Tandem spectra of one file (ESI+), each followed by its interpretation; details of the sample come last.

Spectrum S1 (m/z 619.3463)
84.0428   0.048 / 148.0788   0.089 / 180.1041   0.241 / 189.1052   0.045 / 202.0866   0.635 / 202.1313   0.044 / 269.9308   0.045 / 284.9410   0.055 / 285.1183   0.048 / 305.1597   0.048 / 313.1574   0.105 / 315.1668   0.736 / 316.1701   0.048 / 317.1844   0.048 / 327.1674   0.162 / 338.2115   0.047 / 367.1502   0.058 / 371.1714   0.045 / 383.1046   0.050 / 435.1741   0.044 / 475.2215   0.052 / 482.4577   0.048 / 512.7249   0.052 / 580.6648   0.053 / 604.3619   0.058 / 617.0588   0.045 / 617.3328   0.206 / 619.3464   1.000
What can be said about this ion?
[M+Na]+ of C33H48N4O6, probably Stercobilinogen, CCC1C(=O)NC(Cc2[nH]c(Cc3[nH]c(CC4NC(=O)C(C)C4CC)c(C)c3CCC(=O)O)c(CCC(=O)O)c2C)C1C. This scan alone may not settle the call. Estimated probability 0.71. RT 5.9 min.
Chance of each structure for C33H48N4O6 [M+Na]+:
- 0.71 Stercobilinogen, CCC1C(=O)NC(Cc2[nH]c(Cc3[nH]c(CC4NC(=O)C(C)C4CC)c(C)c3CCC(=O)O)c(CCC(=O)O)c2C)C1C
- 0.29 none of these
Assigned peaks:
- 619.3464 C33H48N4NaO6+ precursor
- 435.1741 C24H28NaO6+
- 202.1313 C10H17N3Na+
- 202.0866 C12H12NO2+

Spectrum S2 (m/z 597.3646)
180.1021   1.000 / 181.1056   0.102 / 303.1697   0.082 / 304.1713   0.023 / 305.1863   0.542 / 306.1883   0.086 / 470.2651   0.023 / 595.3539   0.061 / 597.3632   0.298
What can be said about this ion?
[M+H]+ of C33H48N4O6, probably Stercobilinogen, CCC1C(=O)NC(Cc2[nH]c(Cc3[nH]c(CC4NC(=O)C(C)C4CC)c(C)c3CCC(=O)O)c(CCC(=O)O)c2C)C1C. Estimated probability 0.72. RT 5.9 min.
Chance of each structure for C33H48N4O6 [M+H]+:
- 0.72 Stercobilinogen, CCC1C(=O)NC(Cc2[nH]c(Cc3[nH]c(CC4NC(=O)C(C)C4CC)c(C)c3CCC(=O)O)c(CCC(=O)O)c2C)C1C
- 0.28 none of these
Assigned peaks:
- 597.3632 C33H49N4O6+ precursor
- 305.1863 C17H25N2O3+
- 303.1697 C17H23N2O3+
- 180.1021 C10H14NO2+

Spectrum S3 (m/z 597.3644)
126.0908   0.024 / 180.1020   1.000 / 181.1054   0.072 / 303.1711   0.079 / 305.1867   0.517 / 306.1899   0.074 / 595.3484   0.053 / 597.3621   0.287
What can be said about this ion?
[M+H]+ of C33H48N4O6, probably Stercobilinogen, CCC1C(=O)NC(Cc2[nH]c(Cc3[nH]c(CC4NC(=O)C(C)C4CC)c(C)c3CCC(=O)O)c(CCC(=O)O)c2C)C1C. Estimated probability 0.72. RT 5.9 min.
Chance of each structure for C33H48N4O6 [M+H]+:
- 0.72 Stercobilinogen, CCC1C(=O)NC(Cc2[nH]c(Cc3[nH]c(CC4NC(=O)C(C)C4CC)c(C)c3CCC(=O)O)c(CCC(=O)O)c2C)C1C
- 0.28 none of these
Assigned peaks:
- 597.3621 C33H49N4O6+ precursor
- 180.1020 C10H14NO2+

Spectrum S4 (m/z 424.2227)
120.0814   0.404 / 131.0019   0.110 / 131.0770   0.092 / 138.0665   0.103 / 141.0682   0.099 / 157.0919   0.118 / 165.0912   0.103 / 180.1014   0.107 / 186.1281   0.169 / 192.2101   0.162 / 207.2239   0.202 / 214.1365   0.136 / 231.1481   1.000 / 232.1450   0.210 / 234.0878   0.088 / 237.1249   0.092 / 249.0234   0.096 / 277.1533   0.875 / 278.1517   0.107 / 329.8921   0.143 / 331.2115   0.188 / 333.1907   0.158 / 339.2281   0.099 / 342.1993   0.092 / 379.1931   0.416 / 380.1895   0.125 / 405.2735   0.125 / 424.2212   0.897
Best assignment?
Tentative composition C24H30N3O4+. Likely class: Carboxylic acids and derivatives. This scan alone may not settle the call. Estimated probability 0.89. RT 5.9 min.
Assigned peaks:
- 424.2212 C24H30N3O4+ precursor
- 342.1993 C23H24N3+ (CH6O4 lost)
- 277.1533 C15H21N2O3+
- 234.0878 C11H12N3O3+
- 232.1450 C13H18N3O+
- 231.1481 C14H19N2O+
- 186.1281 C13H16N+
- 180.1014 C10H14NO2+
- 165.0912 C10H13O2+
- 141.0682 C11H9+
- 138.0665 C6H8N3O+
- 120.0814 C8H10N+

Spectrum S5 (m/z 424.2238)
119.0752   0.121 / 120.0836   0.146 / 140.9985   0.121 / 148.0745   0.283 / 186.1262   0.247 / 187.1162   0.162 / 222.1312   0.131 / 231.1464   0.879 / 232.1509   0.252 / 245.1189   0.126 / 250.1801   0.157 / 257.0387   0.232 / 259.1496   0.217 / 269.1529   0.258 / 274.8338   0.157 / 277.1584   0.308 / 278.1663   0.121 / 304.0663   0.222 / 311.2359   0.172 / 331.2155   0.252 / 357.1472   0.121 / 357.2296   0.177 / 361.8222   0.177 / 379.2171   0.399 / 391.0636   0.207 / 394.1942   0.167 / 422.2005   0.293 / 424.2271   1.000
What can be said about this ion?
Composition C24H30N3O4+; not identified further. This scan alone may not settle the call. RT 6.0 min.

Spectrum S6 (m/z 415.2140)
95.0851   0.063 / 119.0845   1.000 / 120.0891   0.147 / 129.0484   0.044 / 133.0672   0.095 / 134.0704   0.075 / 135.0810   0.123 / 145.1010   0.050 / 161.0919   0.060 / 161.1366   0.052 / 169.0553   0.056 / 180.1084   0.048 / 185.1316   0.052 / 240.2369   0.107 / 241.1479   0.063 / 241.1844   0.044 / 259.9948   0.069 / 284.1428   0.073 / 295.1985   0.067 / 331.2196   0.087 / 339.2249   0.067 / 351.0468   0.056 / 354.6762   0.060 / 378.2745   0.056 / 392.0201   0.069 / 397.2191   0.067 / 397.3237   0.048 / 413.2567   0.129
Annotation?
Tentative composition C24H31O6+. Estimated probability 0.58. RT 6.0 min.
Assigned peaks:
- 185.1316 C14H17+
- 145.1010 C11H13+
- 135.0810 C9H11O+
- 119.0845 C9H11+
- 95.0851 C7H11+

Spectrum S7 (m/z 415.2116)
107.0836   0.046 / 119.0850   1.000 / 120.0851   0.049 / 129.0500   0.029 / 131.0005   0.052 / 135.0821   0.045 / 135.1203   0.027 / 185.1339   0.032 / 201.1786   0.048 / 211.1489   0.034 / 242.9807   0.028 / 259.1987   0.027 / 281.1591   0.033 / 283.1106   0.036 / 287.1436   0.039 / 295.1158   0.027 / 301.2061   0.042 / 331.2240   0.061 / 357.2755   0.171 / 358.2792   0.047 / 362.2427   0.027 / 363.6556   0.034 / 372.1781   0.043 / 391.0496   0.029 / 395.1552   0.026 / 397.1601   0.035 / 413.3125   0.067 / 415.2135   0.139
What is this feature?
C24H31O6+; most likely C24H30O6 as [M+H]+. No structure assigned. Estimated probability 0.80. RT 6.1 min.
Assigned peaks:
- 415.2135 C24H31O6+ precursor
- 331.2240 C21H31O3+ (C3O3 lost)
- 119.0850 C9H11+

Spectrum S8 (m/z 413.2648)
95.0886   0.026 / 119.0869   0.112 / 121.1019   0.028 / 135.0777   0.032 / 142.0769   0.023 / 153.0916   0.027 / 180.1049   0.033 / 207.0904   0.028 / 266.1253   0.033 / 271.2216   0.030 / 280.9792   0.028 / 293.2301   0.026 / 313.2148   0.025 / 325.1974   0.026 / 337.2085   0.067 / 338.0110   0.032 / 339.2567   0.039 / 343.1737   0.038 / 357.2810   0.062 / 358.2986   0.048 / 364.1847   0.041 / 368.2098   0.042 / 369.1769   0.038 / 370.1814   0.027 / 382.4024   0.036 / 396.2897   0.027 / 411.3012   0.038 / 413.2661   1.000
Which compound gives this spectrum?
Tentative composition C24H38NaO4+. This scan alone may not settle the call. RT 6.2 min.

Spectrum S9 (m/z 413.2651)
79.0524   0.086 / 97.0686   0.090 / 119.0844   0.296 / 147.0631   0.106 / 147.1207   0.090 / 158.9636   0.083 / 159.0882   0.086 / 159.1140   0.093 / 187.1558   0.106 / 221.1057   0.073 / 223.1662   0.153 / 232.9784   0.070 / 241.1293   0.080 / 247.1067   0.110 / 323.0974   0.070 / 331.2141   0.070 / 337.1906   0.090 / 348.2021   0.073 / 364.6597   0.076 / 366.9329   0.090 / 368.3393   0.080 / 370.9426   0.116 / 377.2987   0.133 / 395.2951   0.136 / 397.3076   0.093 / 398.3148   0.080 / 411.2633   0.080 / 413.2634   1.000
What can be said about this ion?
Tentative composition C24H38NaO4+. This scan alone may not settle the call. RT 6.3 min.

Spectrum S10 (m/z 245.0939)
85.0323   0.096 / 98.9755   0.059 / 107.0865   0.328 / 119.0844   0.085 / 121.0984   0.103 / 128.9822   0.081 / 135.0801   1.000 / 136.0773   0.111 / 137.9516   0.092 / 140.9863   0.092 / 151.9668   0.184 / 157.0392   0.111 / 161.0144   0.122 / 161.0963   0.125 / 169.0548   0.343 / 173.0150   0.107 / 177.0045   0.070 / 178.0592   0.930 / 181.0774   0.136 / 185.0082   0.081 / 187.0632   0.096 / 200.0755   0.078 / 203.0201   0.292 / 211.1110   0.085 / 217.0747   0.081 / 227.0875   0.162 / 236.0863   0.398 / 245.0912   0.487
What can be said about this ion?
Losses from the precursor: CH2O2 + H2O to 181.0774. By mass alone: 107.0865 C8H11+. RT 6.4 min.

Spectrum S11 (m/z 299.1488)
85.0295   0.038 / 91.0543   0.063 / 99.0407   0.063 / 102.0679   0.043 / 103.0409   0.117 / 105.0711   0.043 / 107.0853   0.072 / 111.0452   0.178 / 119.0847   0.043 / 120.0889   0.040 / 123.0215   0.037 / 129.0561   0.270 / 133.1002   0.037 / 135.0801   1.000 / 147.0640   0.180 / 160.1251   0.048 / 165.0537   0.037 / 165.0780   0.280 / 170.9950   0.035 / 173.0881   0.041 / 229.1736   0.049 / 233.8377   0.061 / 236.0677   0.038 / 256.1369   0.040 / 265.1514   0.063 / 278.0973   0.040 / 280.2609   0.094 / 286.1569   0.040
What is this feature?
C15H23O6+; most likely C15H22O6 as [M+H]+. No structure assigned. This scan alone may not settle the call. Estimated probability 0.87. RT 6.4 min.
Assigned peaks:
- 147.0640 C6H11O4+
- 135.0801 C9H11O+
- 129.0561 C6H9O3+
- 119.0847 C9H11+
- 111.0452 C6H7O2+
- 107.0853 C8H11+
- 105.0711 C8H9+
- 91.0543 C7H7+

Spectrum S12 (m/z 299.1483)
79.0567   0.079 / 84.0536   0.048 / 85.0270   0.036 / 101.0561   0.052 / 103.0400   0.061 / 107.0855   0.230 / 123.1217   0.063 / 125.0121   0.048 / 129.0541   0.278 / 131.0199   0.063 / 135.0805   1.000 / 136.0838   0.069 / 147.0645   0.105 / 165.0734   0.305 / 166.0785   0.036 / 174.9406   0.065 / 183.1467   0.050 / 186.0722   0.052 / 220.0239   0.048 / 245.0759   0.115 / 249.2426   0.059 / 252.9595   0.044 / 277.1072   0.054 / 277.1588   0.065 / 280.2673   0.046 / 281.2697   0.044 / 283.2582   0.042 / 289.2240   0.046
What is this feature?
C15H23O6+; most likely C15H22O6 as [M+H]+. No structure assigned. This scan alone may not settle the call. Estimated probability 0.87. RT 6.4 min.
Assigned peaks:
- 147.0645 C6H11O4+
- 135.0805 C9H11O+
- 129.0541 C6H9O3+
- 107.0855 C8H11+
- 103.0400 C4H7O3+

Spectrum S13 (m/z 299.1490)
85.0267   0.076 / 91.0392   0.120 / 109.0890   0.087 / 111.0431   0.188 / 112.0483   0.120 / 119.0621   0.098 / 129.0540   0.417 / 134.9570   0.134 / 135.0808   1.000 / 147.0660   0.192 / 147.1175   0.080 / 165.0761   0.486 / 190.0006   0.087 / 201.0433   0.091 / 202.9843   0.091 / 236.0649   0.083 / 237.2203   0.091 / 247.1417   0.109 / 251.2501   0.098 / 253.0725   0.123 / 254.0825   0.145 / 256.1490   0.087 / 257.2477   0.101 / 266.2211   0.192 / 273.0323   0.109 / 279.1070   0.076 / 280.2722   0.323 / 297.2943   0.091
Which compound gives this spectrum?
C15H23O6+; most likely C15H22O6 as [M+H]+. No structure assigned. This scan alone may not settle the call. Estimated probability 0.87. RT 6.5 min.
Assigned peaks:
- 165.0761 C6H13O5+
- 147.1175 C11H15+
- 147.0660 C6H11O4+
- 135.0808 C9H11O+
- 129.0540 C6H9O3+
- 111.0431 C6H7O2+
- 91.0392 C3H7O3+
- 85.0267 C4H5O2+

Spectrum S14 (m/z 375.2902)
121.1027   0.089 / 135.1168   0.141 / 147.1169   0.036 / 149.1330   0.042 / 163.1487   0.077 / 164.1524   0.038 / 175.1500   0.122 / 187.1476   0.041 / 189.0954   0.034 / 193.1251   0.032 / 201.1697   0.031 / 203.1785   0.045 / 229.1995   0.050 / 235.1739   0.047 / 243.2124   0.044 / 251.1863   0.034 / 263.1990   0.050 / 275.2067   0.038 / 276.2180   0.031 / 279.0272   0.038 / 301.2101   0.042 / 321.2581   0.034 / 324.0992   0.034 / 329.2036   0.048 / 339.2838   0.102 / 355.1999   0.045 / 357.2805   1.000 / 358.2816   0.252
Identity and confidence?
C24H39O3+; most likely C24H38O3 as [M+H]+. No structure assigned. Estimated probability 0.72. RT 6.7 min.
Assigned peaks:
- 357.2805 C24H37O2+ (H2O lost)
- 263.1990 C17H27O2+
- 243.2124 C18H27+
- 203.1785 C15H23+
- 187.1476 C14H19+
- 163.1487 C12H19+
- 149.1330 C11H17+
- 135.1168 C10H15+
- 121.1027 C9H13+

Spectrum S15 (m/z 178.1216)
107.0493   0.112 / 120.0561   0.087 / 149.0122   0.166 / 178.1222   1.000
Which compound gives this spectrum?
Composition C11H16NO+; not identified further. This scan alone may not settle the call. Estimated probability 0.95. RT 6.7 min.
Assigned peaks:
- 178.1222 C11H16NO+ precursor
- 107.0493 C7H7O+ (C4H9N lost)

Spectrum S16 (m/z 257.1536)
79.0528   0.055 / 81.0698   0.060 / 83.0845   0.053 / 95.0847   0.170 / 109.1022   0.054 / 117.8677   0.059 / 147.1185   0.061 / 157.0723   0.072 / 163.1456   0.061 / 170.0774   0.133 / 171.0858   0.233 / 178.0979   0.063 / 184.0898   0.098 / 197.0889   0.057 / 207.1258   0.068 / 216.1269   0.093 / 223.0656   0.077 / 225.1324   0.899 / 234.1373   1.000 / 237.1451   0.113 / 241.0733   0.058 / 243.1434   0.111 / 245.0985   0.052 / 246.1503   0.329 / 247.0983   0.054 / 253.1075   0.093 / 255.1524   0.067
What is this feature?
By mass alone: 109.1022 C8H13+, 83.0845 C6H11+. RT 6.7 min.

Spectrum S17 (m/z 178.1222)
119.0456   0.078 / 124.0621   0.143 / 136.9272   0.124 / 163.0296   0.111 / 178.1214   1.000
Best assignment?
Tentative composition C11H16NO+. This scan alone may not settle the call. RT 6.8 min.

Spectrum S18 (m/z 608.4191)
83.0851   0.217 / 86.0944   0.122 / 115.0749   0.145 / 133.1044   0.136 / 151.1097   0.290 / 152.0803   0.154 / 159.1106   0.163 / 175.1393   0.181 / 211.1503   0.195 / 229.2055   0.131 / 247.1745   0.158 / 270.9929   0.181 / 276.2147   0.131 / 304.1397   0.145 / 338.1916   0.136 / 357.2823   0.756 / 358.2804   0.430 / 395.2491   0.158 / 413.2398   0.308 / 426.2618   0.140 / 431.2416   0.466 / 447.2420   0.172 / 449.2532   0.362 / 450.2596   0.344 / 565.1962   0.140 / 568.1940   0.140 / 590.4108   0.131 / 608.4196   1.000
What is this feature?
Losses from the precursor: H2O to 590.4108. By mass alone: 83.0851 C6H11+. RT 6.8 min.

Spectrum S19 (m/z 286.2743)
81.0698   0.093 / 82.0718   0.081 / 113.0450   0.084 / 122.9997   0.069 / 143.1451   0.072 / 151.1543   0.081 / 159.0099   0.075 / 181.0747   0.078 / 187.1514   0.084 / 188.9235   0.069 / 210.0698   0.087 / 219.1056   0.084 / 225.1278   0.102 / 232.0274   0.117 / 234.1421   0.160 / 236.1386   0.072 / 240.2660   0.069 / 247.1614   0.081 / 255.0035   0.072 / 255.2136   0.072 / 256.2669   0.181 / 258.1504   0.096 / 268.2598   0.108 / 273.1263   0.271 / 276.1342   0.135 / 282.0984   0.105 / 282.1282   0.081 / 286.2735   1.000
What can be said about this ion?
Tentative composition C17H36NO2+. RT 6.8 min.

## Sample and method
Source: Mus musculus
Instrument: maXis
Preparation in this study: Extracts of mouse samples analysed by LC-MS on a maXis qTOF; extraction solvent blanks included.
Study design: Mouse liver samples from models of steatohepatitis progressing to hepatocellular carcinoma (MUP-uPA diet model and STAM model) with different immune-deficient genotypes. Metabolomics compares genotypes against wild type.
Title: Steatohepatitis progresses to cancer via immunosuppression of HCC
Tags: HCC, NAFLD, NASH
